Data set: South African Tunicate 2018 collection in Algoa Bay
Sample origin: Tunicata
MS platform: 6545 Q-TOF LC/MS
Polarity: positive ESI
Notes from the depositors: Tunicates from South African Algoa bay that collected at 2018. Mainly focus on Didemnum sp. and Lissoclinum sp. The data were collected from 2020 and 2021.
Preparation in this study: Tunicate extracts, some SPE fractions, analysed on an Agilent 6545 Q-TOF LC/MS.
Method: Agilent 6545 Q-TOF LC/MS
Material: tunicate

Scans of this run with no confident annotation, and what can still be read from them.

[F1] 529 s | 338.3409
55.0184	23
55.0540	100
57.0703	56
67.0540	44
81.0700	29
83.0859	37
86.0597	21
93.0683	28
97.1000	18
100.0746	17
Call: Likely formula C22H43NO ([M+H]+, ion C22H44NO+).
Peaks:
- 86.0597: C4H8NO+
- 83.0859: C6H11+
- 81.0700: C6H9+
- 67.0540: C5H7+
- 57.0703: C4H9+
- 55.0540: C4H7+
- 55.0184: C3H3O+

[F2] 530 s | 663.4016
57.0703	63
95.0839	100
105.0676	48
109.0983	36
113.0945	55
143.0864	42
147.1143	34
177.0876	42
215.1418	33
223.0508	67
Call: By mass alone: 57.0703 C4H9+.

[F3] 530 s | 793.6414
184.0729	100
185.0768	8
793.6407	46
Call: Likely formula C43H86NO8P ([M+NH4]+, ion C43H90N2O8P+). Likely class: Glycerophospholipids.
Peaks:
- 793.6407: precursor
- 184.0729: C5H15NO4P+

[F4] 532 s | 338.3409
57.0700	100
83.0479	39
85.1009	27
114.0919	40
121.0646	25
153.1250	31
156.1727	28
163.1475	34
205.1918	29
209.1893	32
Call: Ion formula C22H44NO+; adduct and structure open.

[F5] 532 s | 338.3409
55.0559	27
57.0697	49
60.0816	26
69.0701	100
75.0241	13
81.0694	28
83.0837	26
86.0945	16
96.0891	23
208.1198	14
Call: Likely formula C22H43NO ([M+H]+, ion C22H44NO+).
Peaks:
- 81.0694: C6H9+
- 69.0701: C5H9+
- 60.0816: C3H10N+
- 57.0697: C4H9+

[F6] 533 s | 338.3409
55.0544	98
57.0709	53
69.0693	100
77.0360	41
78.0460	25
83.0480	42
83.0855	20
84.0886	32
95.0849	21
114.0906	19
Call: Likely formula C22H43NO ([M+H]+, ion C22H44NO+).
Peaks:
- 114.0906: C6H12NO+
- 95.0849: C7H11+
- 83.0855: C6H11+
- 78.0460: C6H6+•
- 69.0693: C5H9+
- 55.0544: C4H7+

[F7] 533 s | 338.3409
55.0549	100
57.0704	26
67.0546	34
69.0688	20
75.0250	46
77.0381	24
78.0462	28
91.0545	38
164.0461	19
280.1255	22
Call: Best ion formula, uncertain: C22H44NO+.
Peaks:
- 91.0545: C7H7+
- 78.0462: C6H6+•
- 77.0381: C6H5+
- 69.0688: C5H9+
- 67.0546: C5H7+
- 57.0704: C4H9+
- 55.0549: C4H7+

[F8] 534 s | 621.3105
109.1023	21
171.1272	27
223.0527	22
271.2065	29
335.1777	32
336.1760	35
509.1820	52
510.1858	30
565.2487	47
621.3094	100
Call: Precursor loses C4H8 to 565.2487.

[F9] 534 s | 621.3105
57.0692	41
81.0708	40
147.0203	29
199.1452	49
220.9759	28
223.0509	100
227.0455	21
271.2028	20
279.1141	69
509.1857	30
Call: Likely formula C33H50O7P2 ([M+H]+, ion C33H51O7P2+). A better scan would help confirm this.
Peaks:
- 509.1857: C25H35O7P2+
- 279.1141: C15H20O3P+
- 227.0455: C10H12O4P+
- 223.0509: C11H12O3P+
- 220.9759: C6H7O5P2+
- 147.0203: C5H8O3P+
- 81.0708: C6H9+
- 57.0692: C4H9+
Candidates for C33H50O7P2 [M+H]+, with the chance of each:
- 0.10 CC(C)(C)c1ccc(OP2OCC3(CO2)COP(=O)(Oc2ccc(C(C)(C)C)cc2C(C)(C)C)OC3)c(C(C)(C)C)c1
- 0.03 CC(C)(C)c1ccc(OP2(=O)CC3(CO2)COP(=O)(Oc2ccc(C(C)(C)C)cc2C(C)(C)C)OC3)c(C(C)(C)C)c1 (in silico)
- 0.87 not listed

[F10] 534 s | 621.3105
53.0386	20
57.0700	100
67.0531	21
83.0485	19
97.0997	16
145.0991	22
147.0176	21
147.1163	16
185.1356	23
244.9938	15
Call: Likely formula C33H50O7P2 ([M+H]+, ion C33H51O7P2+). A better scan would help confirm this.
Peaks:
- 147.1163: C11H15+
- 83.0485: C5H7O+
- 57.0700: C4H9+
- 53.0386: C4H5+
Candidates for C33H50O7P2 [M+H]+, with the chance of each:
- 0.10 CC(C)(C)c1ccc(OP2OCC3(CO2)COP(=O)(Oc2ccc(C(C)(C)C)cc2C(C)(C)C)OC3)c(C(C)(C)C)c1
- 0.03 CC(C)(C)c1ccc(OP2(=O)CC3(CO2)COP(=O)(Oc2ccc(C(C)(C)C)cc2C(C)(C)C)OC3)c(C(C)(C)C)c1 (in silico)
- 0.87 not listed

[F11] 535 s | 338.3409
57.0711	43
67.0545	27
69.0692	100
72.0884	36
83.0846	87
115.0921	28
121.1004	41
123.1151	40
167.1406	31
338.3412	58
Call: Likely the lipid FA 22:1 amide (C22H43NO, [M+H]+).

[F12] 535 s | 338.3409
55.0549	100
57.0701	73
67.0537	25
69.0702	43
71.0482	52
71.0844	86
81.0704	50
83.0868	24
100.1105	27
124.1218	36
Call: Likely formula C22H43NO ([M+H]+, ion C22H44NO+). Likely class: Fatty Acyls. A better scan would help confirm this.
Peaks:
- 81.0704: C6H9+
- 71.0482: C4H7O+
- 69.0702: C5H9+
- 67.0537: C5H7+
- 57.0701: C4H9+
- 55.0549: C4H7+

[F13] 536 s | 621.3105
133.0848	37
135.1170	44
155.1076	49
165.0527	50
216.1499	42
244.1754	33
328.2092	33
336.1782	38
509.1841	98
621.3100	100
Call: Ion formula C33H51O7P2+; adduct and structure open. A better scan would help confirm this.

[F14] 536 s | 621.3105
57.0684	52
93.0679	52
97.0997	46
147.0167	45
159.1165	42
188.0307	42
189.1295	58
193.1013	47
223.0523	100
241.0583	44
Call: Best ion formula, uncertain: C33H51O7P2+. A better scan would help confirm this.

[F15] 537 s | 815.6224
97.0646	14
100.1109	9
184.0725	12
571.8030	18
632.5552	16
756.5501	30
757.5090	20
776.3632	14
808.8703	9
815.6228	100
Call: Best ion formula, uncertain: C43H89N2NaO8P+. This ion alone may not settle the call.

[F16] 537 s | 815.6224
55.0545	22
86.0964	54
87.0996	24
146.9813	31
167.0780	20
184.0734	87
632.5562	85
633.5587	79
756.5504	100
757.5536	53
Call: Precursor loses C3H9N to 756.5504. By mass alone: 86.0964 C5H12N+, 55.0545 C4H7+.

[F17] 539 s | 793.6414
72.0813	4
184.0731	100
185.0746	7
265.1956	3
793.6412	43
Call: Likely formula C43H86NO8P ([M+NH4]+, ion C43H90N2O8P+). Likely class: Glycerophospholipids.
Peaks:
- 793.6412: precursor
- 184.0731: C5H15NO4P+

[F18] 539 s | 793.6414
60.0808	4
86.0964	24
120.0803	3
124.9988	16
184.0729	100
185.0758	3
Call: Likely formula C43H86NO8P ([M+NH4]+, ion C43H90N2O8P+). Likely class: Glycerophospholipids.
Peaks:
- 184.0729: C5H15NO4P+
- 86.0964: C5H12N+

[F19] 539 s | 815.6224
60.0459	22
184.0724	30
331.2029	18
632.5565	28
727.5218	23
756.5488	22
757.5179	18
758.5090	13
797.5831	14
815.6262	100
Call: Best ion formula, uncertain: C43H89N2NaO8P+. This ion alone may not settle the call.

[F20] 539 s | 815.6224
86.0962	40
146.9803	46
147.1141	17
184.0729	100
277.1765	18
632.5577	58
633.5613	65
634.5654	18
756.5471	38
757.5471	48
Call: Best ion formula, uncertain: C43H89N2NaO8P+. This ion alone may not settle the call.
Peaks:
- 757.5471: C39H79N2NaO8P+ loss of C4H10
- 756.5471: C40H80NNaO8P+ loss of C3H9N
- 86.0962: C5H12N+

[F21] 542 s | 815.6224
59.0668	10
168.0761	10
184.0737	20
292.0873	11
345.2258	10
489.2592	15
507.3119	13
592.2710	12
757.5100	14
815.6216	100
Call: Best ion formula, uncertain: C43H89N2NaO8P+. This ion alone may not settle the call.

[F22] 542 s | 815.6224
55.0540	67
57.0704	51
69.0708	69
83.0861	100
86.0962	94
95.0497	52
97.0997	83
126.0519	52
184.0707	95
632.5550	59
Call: By mass alone: 95.0497 C6H7O+, 86.0962 C5H12N+, 83.0861 C6H11+, 57.0704 C4H9+, 55.0540 C4H7+.

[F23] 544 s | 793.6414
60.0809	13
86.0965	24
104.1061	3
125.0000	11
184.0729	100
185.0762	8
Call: Likely formula C43H86NO8P ([M+NH4]+, ion C43H90N2O8P+). Likely class: Glycerophospholipids.
Peaks:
- 184.0729: C5H15NO4P+
- 125.0000: C2H6O4P+
- 86.0965: C5H12N+
- 60.0809: C3H10N+

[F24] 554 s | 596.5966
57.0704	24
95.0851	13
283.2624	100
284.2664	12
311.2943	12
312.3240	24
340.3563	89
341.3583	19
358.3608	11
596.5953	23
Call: Best ion formula, uncertain: C38H78NO3+.
Peaks:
- 596.5953: precursor
- 340.3563: C22H46NO+
- 311.2943: C20H39O2+
- 283.2624: C18H35O2+
- 95.0851: C7H11+
- 57.0704: C4H9+

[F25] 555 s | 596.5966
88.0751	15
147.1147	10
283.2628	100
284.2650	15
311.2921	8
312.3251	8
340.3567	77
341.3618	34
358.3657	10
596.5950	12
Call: Ion formula C38H78NO3+; adduct and structure open. A better scan would help confirm this.
Peaks:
- 596.5950: precursor
- 340.3567: C22H46NO+
- 312.3251: C20H42NO+
- 283.2628: C18H35O2+

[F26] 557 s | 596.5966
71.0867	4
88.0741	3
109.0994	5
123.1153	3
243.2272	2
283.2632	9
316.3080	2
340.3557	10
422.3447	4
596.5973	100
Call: Best ion formula, uncertain: C38H78NO3+.

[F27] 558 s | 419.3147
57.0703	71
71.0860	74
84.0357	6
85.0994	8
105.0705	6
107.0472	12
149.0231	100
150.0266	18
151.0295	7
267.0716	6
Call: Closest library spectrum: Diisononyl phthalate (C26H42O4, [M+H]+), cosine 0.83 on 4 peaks; too weak to name it. By mass alone: 105.0705 C8H9+, 71.0860 C5H11+, 57.0703 C4H9+.

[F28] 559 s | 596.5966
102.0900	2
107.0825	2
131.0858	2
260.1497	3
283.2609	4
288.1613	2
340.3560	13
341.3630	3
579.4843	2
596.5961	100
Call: Best ion formula, uncertain: C38H78NO3+.

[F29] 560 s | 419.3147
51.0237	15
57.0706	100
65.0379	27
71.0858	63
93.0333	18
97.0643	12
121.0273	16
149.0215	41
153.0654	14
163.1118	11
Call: [M+H]+ of C26H42O4; a weak lead is Diisononyl phthalate, CC(C)CCCCCCOC(=O)c1ccccc1C(=O)OCCCCCCC(C)C or something close to it. Likely class: Benzene and substituted derivatives.
Peaks:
- 163.1118: C11H15O+
- 97.0643: C6H9O+
- 93.0333: C6H5O+
- 71.0858: C5H11+
- 65.0379: C5H5+
- 57.0706: C4H9+
- 51.0237: C4H3+
Candidates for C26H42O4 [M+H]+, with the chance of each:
- 0.57 Diisononyl phthalate, CC(C)CCCCCCOC(=O)c1ccccc1C(=O)OCCCCCCC(C)C
- 0.06 CC(C)CCCCCCCOC(=O)c1ccccc1C(=O)OCCCCCC(C)C
- 0.05 Dinonyl phthalate, CCCCCCCCCOC(=O)c1ccccc1C(=O)OCCCCCCCCC
- 0.05 Bis(3,5,5-trimethylhexyl) phthalate, CC(CCOC(=O)c1ccccc1C(=O)OCCC(C)CC(C)(C)C)CC(C)(C)C
- 0.04 CC(C)CCCCCCCCOC(=O)c1ccccc1C(=O)OCCCCC(C)C
- 0.23 not listed

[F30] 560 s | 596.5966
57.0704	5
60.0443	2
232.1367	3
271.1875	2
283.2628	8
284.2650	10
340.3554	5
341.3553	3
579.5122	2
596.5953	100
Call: Best ion formula, uncertain: C38H78NO3+.

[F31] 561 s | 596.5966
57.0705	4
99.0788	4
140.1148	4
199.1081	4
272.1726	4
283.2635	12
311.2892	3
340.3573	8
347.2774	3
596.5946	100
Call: Best ion formula, uncertain: C38H78NO3+.

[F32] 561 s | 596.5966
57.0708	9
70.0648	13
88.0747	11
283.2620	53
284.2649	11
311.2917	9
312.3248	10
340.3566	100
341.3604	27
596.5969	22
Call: Best ion formula, uncertain: C38H78NO3+.
Peaks:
- 596.5969: precursor
- 340.3566: C22H46NO+
- 312.3248: C20H42NO+
- 283.2620: C18H35O2+
- 88.0747: C4H10NO+
- 70.0648: C4H8N+
- 57.0708: C4H9+

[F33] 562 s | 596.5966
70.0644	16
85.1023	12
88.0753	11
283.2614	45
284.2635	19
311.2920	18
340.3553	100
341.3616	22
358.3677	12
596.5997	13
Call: Best ion formula, uncertain: C38H78NO3+.
Peaks:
- 596.5997: precursor
- 358.3677: C22H48NO2+
- 340.3553: C22H46NO+
- 283.2614: C18H35O2+
- 88.0753: C4H10NO+
- 70.0644: C4H8N+

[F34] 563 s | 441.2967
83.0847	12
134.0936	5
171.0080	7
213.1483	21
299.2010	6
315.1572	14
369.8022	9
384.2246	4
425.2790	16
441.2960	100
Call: [M+Na]+ of C26H42O4; a weak lead is Diisononyl phthalate, CC(C)CCCCCCOC(=O)c1ccccc1C(=O)OCCCCCCC(C)C or something close to it. Likely class: Benzene and substituted derivatives. A better scan would help confirm this.
Peaks:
- 441.2960: precursor
- 315.1572: C17H24NaO4+
- 299.2010: C20H27O2+
- 213.1483: C12H21O3+
- 83.0847: C6H11+
Candidates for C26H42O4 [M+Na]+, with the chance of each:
- 0.46 Diisononyl phthalate, CC(C)CCCCCCOC(=O)c1ccccc1C(=O)OCCCCCCC(C)C
- 0.11 Bis(3,5,5-trimethylhexyl) phthalate, CC(CCOC(=O)c1ccccc1C(=O)OCCC(C)CC(C)(C)C)CC(C)(C)C
- 0.07 bis(2,4-dimethylheptyl) benzene-1,2-dicarboxylate, CCCC(C)CC(C)COC(=O)c1ccccc1C(=O)OCC(C)CC(C)CCC
- 0.05 Dinonyl phthalate, CCCCCCCCCOC(=O)c1ccccc1C(=O)OCCCCCCCCC
- 0.04 Di(2,6-dimethyl-4-heptyl) phthalate, CC(C)CC(CC(C)C)OC(=O)c1ccccc1C(=O)OC(CC(C)C)CC(C)C
- 0.27 not listed
